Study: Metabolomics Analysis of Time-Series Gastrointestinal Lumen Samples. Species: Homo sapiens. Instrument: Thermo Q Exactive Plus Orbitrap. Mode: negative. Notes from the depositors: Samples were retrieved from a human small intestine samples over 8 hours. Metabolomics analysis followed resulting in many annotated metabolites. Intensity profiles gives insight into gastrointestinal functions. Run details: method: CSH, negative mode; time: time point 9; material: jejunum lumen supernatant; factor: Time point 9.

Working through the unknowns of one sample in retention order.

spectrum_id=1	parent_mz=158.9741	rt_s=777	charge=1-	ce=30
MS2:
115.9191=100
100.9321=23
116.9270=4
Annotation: Likely inorganic or metal-containing ion. (p = 0.80)

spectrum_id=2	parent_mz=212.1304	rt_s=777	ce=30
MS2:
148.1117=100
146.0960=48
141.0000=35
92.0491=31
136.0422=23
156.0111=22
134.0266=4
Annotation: Unknown. The spectrum may be mixed.

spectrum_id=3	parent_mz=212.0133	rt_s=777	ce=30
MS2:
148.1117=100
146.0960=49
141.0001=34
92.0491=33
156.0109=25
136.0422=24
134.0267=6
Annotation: No confident match or formula. The spectrum may be mixed.

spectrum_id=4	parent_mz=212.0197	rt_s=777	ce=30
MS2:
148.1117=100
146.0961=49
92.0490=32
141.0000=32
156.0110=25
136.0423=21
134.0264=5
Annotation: No annotation. The spectrum may be mixed.

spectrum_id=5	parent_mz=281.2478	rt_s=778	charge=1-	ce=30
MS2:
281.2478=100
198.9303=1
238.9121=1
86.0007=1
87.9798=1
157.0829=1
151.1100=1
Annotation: Ion formula probably C18H33O2-.

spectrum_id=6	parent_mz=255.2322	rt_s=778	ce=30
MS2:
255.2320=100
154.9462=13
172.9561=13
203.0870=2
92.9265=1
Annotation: Ion formula probably C16H31O2-.

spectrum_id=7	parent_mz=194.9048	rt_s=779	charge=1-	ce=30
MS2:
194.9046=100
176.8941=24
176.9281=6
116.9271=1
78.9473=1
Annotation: Likely inorganic or metal-containing ion. (p = 0.80)

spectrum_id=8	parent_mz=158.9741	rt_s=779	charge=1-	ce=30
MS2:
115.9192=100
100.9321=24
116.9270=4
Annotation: Likely inorganic or metal-containing ion. (p = 0.80)

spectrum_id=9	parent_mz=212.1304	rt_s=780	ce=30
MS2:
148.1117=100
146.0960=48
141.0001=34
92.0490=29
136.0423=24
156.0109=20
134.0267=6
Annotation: No annotation. The spectrum may be mixed.

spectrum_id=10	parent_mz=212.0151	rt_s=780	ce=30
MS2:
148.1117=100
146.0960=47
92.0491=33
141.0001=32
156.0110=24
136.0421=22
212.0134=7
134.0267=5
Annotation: Unassigned. The spectrum may be mixed.
